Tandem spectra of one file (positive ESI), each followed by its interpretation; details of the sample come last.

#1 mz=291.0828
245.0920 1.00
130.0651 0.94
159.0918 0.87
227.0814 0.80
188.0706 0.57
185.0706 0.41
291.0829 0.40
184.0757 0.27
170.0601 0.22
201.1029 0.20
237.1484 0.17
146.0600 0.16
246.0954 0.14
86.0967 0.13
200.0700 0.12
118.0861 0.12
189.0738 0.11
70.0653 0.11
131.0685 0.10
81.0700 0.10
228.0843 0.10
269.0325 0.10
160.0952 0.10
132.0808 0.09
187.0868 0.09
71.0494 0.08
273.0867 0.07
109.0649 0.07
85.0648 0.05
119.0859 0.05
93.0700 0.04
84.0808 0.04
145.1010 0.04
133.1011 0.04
Likely calcium adduct ion: CaC13H19N2OS+. (p = 0.52). Retention time: 2.4 min.

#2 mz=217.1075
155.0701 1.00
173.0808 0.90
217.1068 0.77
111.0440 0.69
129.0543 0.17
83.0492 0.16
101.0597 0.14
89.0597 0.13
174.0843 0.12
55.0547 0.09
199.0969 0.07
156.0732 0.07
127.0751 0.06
Tentatively Lactone G (AA-DEG), O=C1CCCCC(=O)OCCOCCO1 (C10H16O5, [M+H]+). (p = 0.62). Retention time: 2.3 min.
Peak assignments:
217.1068: C10H17O5+ (precursor)
199.0969: C10H15O4+ (loss of H2O)
173.0808: C8H13O4+ (loss of C2H4O)
155.0701: C8H11O3+ (loss of C2H6O2)
129.0543: C6H9O3+ (loss of C4H8O2)
127.0751: C7H11O2+ (loss of C3H6O3)
111.0440: C6H7O2+ (loss of C4H10O3)
101.0597: C5H9O2+ (loss of C5H8O3)
89.0597: C4H9O2+ (loss of C6H8O3)
83.0492: C5H7O+ (loss of C5H10O4)
55.0547: C4H7+ (loss of C6H10O5)
Chance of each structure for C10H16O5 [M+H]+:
Lactone G (AA-DEG), O=C1CCCCC(=O)OCCOCCO1: 0.62
none of these: 0.38

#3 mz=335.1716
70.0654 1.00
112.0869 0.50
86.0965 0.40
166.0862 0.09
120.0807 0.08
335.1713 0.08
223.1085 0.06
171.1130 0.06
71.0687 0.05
Best ion formula, uncertain: C16H23N4O4+. (p = 0.66). Retention time: 2.3 min.
Peak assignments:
335.1713: C16H23N4O4+ (precursor)
223.1085: C11H15N2O3+ (loss of C5H8N2O)
171.1130: C8H15N2O2+ (loss of C8H8N2O2)
166.0862: C9H12NO2+ (loss of C7H11N3O2)
120.0807: C8H10N+
112.0869: C5H10N3+
86.0965: C5H12N+
70.0654: C4H8N+

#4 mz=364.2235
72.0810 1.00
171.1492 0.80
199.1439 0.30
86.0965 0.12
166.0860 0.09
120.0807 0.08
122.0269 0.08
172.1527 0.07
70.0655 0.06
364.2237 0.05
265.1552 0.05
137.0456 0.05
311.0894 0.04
Likely Val-Val-Phe, CC(C)C(N)C(=O)NC(C(=O)NC(Cc1ccccc1)C(=O)O)C(C)C or a close isomer (C19H29N3O4, [M+H]+). Likely class: Polypeptides. (p = 0.75). Retention time: 2.3 min.
Peak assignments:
364.2237: C19H30N3O4+ (precursor)
265.1552: C14H21N2O3+ (loss of C5H9NO)
199.1439: C10H19N2O2+ (loss of C9H11NO2)
171.1492: C9H19N2O+ (loss of C10H11NO3)
166.0860: C9H12NO2+ (loss of C10H18N2O2)
120.0807: C8H10N+
86.0965: C5H12N+
72.0810: C4H10N+
70.0655: C4H8N+
Chance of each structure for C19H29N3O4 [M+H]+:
Val-Val-Phe, CC(C)C(N)C(=O)NC(C(=O)NC(Cc1ccccc1)C(=O)O)C(C)C: 0.75
none of these: 0.25

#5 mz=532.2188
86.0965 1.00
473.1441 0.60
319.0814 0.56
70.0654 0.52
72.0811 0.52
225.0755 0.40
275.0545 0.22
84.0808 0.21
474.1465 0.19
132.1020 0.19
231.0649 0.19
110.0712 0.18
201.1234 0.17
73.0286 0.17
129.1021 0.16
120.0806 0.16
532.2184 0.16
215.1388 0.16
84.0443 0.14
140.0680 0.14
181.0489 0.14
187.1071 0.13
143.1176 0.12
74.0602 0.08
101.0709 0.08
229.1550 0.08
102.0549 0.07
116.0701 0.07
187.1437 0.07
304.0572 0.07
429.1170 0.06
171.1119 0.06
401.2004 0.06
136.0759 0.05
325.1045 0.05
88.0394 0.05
Mass differences fit C3H9N to 473.1441. Low-mass fragments fit 120.0806 C8H10N+, 116.0701 C5H10NO2+, 102.0549 C4H8NO2+, 101.0709 C4H9N2O+, 86.0965 C5H12N+, 84.0808 C5H10N+, 84.0443 C4H6NO+, 74.0602 C3H8NO+, 73.0286 C3H5O2+, 72.0811 C4H10N+, 70.0654 C4H8N+. Retention time: 2.3 min.

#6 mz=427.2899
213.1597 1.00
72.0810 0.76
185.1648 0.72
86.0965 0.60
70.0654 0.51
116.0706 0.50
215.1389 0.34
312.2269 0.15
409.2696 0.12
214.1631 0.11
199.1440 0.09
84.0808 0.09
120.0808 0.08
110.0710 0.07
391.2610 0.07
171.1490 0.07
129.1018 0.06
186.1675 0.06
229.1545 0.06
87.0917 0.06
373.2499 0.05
Ion C21H39N4O5+, likely [M+H]+ of C21H38N4O5; structure open. Likely class: Polypeptides. A better scan would help confirm this. (p = 0.88). Retention time: 2.3 min.
Peak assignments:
312.2269: C16H30N3O3+ (loss of C5H9NO2)
229.1545: C11H21N2O3+ (loss of C10H18N2O2)
215.1389: C10H19N2O3+
213.1597: C11H21N2O2+
199.1440: C10H19N2O2+
185.1648: C10H21N2O+
171.1490: C9H19N2O+
129.1018: C6H13N2O+
120.0808: C8H10N+
116.0706: C5H10NO2+
110.0710: C5H8N3+
87.0917: C4H11N2+
86.0965: C5H12N+
84.0808: C5H10N+
72.0810: C4H10N+
70.0654: C4H8N+
Chance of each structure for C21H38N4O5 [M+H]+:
CC(C)CC(NC(=O)C(N)C(C)C)C(=O)N1CCCC1C(=O)NC(C(=O)O)C(C)C: 0.12
CCC(C)C(NC(=O)C(N)C(C)C)C(=O)N1CCCC1C(=O)NC(C(=O)O)C(C)C (in silico): 0.05
none of these: 0.83

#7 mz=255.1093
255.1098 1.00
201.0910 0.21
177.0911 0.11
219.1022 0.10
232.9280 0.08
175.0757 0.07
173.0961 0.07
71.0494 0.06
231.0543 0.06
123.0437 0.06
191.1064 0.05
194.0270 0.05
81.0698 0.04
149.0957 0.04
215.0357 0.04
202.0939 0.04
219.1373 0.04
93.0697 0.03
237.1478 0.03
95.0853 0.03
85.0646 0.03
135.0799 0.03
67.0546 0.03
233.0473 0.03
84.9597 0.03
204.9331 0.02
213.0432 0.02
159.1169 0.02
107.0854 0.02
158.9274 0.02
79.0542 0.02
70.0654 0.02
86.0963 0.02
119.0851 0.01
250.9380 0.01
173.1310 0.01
Tentatively N-acetyl-l-tryptophanol, CC(=O)NC(CO)Cc1c[nH]c2ccccc12 (C13H16N2O2, [M+Na]+). This ion alone may not settle the call. (p = 0.57). Retention time: 2.3 min.
Peak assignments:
255.1098: C13H16N2NaO2+ (precursor)
201.0910: C13H13O2+ (loss of H3N2Na)
191.1064: C12H15O2+ (loss of CHN2Na)
177.0911: C11H13O2+ (loss of C2H3N2Na)
175.0757: C11H11O2+ (loss of C2H5N2Na)
173.0961: C12H13O+ (loss of CH3N2NaO)
159.1169: C12H15+ (loss of CHN2NaO2)
149.0957: C10H13O+ (loss of C3H3N2NaO)
135.0799: C9H11O+ (loss of C4H5N2NaO)
123.0437: C7H7O2+ (loss of C6H9N2Na)
119.0851: C9H11+ (loss of C4H5N2NaO2)
107.0854: C8H11+ (loss of C5H5N2NaO2)
95.0853: C7H11+ (loss of C6H5N2NaO2)
93.0697: C7H9+ (loss of C6H7N2NaO2)
86.0963: C5H12N+ (loss of C8H4NNaO2)
85.0646: C5H9O+ (loss of C8H7N2NaO)
81.0698: C6H9+ (loss of C7H7N2NaO2)
79.0542: C6H7+ (loss of C7H9N2NaO2)
71.0494: C4H7O+ (loss of C9H9N2NaO)
70.0654: C4H8N+ (loss of C9H8NNaO2)
67.0546: C5H7+ (loss of C8H9N2NaO2)

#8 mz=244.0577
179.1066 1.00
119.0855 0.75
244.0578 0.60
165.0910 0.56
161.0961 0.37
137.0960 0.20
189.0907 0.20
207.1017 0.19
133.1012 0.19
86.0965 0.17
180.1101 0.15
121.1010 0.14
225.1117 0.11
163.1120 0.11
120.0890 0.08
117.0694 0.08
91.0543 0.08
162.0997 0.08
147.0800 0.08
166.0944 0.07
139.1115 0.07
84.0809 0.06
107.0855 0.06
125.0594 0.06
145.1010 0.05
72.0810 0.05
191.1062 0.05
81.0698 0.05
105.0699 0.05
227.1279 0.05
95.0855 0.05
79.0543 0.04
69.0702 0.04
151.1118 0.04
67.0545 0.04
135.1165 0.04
Best ion formula, uncertain: C11H11NNaO4+. This ion alone may not settle the call. Some main peaks are unassigned, so the spectrum may be mixed. Retention time: 2.3 min.

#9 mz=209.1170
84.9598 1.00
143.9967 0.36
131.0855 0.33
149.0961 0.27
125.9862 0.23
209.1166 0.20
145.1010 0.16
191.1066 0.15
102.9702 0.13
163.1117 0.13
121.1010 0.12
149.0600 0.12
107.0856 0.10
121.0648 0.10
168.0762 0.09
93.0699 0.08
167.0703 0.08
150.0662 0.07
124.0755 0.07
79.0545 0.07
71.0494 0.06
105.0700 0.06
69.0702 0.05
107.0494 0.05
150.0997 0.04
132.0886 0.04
Ion formula C12H17O3+; adduct and structure open. Some main peaks are unassigned, so the spectrum may be mixed. Retention time: 2.4 min.

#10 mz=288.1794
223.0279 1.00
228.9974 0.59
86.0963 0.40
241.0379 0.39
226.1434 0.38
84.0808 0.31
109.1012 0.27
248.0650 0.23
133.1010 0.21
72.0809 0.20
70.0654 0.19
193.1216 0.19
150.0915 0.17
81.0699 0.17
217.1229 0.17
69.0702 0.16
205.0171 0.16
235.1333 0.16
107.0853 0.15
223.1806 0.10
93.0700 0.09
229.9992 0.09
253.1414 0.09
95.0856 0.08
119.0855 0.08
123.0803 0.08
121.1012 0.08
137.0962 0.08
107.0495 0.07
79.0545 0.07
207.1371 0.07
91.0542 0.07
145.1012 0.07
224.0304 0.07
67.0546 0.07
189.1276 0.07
Ion C14H26NO5+, likely [M+H]+ of C14H25NO5; structure open. A better scan would help confirm this. (p = 0.79). Retention time: 2.3 min.
Peak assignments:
235.1333: C14H19O3+ (loss of 2 H2O + NH3)
226.1434: C12H20NO3+ (loss of C2H6O2)
217.1229: C14H17O2+ (loss of H9NO3)
207.1371: C13H19O2+ (loss of CH7NO3)
193.1216: C12H17O2+ (loss of C2H9NO3)
189.1276: C13H17O+ (loss of CH9NO4)
150.0915: C9H12NO+ (loss of C5H14O4)
145.1012: C11H13+ (loss of C3H13NO5)
137.0962: C9H13O+ (loss of C5H13NO4)
133.1010: C10H13+ (loss of C4H13NO5)
123.0803: C8H11O+ (loss of C6H15NO4)
121.1012: C9H13+ (loss of C5H13NO5)
119.0855: C9H11+ (loss of C5H15NO5)
109.1012: C8H13+ (loss of C6H13NO5)
107.0853: C8H11+ (loss of C6H15NO5)
107.0495: C7H7O+ (loss of C7H19NO4)
95.0856: C7H11+ (loss of C7H15NO5)
93.0700: C7H9+ (loss of C7H17NO5)
91.0542: C7H7+ (loss of C7H19NO5)
86.0963: C5H12N+
84.0808: C5H10N+
81.0699: C6H9+
79.0545: C6H7+
72.0809: C4H10N+
70.0654: C4H8N+
69.0702: C5H9+
67.0546: C5H7+

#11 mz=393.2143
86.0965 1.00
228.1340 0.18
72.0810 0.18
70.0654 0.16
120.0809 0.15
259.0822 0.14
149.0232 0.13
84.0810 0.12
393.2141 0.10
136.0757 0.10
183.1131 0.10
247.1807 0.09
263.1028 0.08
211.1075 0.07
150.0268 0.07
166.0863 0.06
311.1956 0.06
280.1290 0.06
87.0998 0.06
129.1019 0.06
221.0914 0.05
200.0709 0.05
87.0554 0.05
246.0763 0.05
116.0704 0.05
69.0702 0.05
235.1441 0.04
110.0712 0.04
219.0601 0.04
Ion C19H29N4O5+, likely [M+H]+ of C19H28N4O5; structure open. (p = 0.97). Retention time: 2.3 min.
Peak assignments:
393.2141: C19H29N4O5+ (precursor)
311.1956: C16H27N2O4+ (loss of C3H2N2O)
280.1290: C13H18N3O4+ (loss of C6H11NO)
263.1028: C13H15N2O4+ (loss of C6H14N2O)
259.0822: C14H13NO4+•
247.1807: C15H23N2O+ (loss of C4H6N2O4)
246.0763: C13H12NO4+ (loss of C6H17N3O)
235.1441: C13H19N2O2+ (loss of C6H10N2O3)
228.1340: C10H18N3O3+ (loss of C9H11NO2)
221.0914: C11H13N2O3+ (loss of C8H16N2O2)
211.1075: C10H15N2O3+ (loss of C9H14N2O2)
200.0709: C12H10NO2+ (loss of C7H19N3O3)
183.1131: C9H15N2O2+
166.0863: C9H12NO2+
149.0232: C8H5O3+
136.0757: C8H10NO+
129.1019: C6H13N2O+
120.0809: C8H10N+
116.0704: C5H10NO2+
110.0712: C5H8N3+
87.0554: C3H7N2O+
86.0965: C5H12N+
84.0810: C5H10N+
72.0810: C4H10N+
70.0654: C4H8N+
69.0702: C5H9+
Chance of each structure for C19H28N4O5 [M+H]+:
Ile-Asn-Phe, CCC(C)C(N)C(=O)NC(CC(N)=O)C(=O)NC(Cc1ccccc1)C(=O)O: 0.30
Leu-Asn-Phe, CC(C)CC(N)C(=O)NC(CC(N)=O)C(=O)NC(Cc1ccccc1)C(=O)O: 0.04
none of these: 0.66

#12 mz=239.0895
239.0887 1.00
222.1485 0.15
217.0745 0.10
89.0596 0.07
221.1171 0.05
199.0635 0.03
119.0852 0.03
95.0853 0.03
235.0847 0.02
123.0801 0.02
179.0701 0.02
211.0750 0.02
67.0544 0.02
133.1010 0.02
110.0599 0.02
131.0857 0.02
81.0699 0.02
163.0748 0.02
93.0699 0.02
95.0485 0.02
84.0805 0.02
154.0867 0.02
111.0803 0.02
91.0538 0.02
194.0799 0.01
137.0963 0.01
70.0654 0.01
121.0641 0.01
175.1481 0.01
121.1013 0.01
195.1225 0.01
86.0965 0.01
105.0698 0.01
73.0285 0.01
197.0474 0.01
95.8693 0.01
Low-mass fragments fit 133.1010 C10H13+, 119.0852 C9H11+, 105.0698 C8H9+, 95.0853 C7H11+, 93.0699 C7H9+, 91.0538 C7H7+, 89.0596 C4H9O2+, 86.0965 C5H12N+, 84.0805 C5H10N+, 81.0699 C6H9+, 73.0285 C3H5O2+, 70.0654 C4H8N+, 67.0544 C5H7+. Retention time: 2.3 min.

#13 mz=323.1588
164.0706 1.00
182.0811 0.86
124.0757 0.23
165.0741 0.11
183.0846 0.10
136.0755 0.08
Best ion formula, uncertain: C16H23N2O5+. (p = 0.51). Retention time: 2.4 min.
Peak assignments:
182.0811: C9H12NO3+ (loss of C7H11NO2)
164.0706: C9H10NO2+ (loss of C7H13NO3)
136.0755: C8H10NO+ (loss of C8H13NO4)
124.0757: C7H10NO+ (loss of C9H13NO4)

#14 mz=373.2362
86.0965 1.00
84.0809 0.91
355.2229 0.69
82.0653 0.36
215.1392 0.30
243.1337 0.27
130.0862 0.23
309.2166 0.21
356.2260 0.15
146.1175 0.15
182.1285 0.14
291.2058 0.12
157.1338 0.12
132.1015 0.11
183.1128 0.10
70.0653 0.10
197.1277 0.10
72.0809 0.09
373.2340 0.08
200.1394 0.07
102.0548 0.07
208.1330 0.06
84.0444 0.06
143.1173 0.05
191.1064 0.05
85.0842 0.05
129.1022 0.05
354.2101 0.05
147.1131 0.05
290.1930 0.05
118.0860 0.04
Low-mass fragments fit 157.1338 C8H17N2O+, 102.0548 C4H8NO2+, 86.0965 C5H12N+, 84.0809 C5H10N+, 84.0444 C4H6NO+, 82.0653 C5H8N+, 72.0809 C4H10N+, 70.0653 C4H8N+. Retention time: 2.4 min.

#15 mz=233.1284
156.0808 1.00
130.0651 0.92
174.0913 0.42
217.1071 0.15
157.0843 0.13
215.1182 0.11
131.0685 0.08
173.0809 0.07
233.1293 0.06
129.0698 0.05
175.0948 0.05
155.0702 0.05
Tentatively N-acetyl-l-tryptophanol, CC(=O)NC(CO)Cc1c[nH]c2ccccc12 (C13H16N2O2, [M+H]+). (p = 0.62). Retention time: 2.3 min.
Peak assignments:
233.1293: C13H17N2O2+ (precursor)
215.1182: C13H15N2O+ (loss of H2O)
174.0913: C11H12NO+ (loss of C2H5NO)
156.0808: C11H10N+ (loss of C2H7NO2)
130.0651: C9H8N+ (loss of C4H9NO2)
129.0698: C10H9+ (loss of C3H8N2O2)
Chance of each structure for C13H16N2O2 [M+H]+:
N-acetyl-l-tryptophanol, CC(=O)NC(CO)Cc1c[nH]c2ccccc12: 0.62
none of these: 0.38

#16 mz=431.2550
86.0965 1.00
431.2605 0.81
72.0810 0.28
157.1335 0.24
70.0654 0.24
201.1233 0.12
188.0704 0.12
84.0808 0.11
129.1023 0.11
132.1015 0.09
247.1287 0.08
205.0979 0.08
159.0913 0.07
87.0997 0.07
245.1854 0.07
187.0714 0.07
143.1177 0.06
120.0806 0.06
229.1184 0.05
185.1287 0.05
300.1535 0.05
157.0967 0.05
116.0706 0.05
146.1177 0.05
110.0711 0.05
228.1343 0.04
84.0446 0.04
Low-mass fragments fit 159.0913 C10H11N2+, 120.0806 C8H10N+, 86.0965 C5H12N+, 84.0808 C5H10N+, 72.0810 C4H10N+, 70.0654 C4H8N+. Formula candidates: C24H35N2O5+ (93% of fragment height). Retention time: 2.3 min.

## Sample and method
Organism or sample type: Mus musculus
MS platform: Q Exactive
Preparation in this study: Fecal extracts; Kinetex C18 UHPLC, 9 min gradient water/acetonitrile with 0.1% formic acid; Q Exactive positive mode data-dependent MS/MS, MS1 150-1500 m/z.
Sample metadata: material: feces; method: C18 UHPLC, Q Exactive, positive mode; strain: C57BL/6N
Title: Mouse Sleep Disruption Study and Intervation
Tags: Sleep Disruption
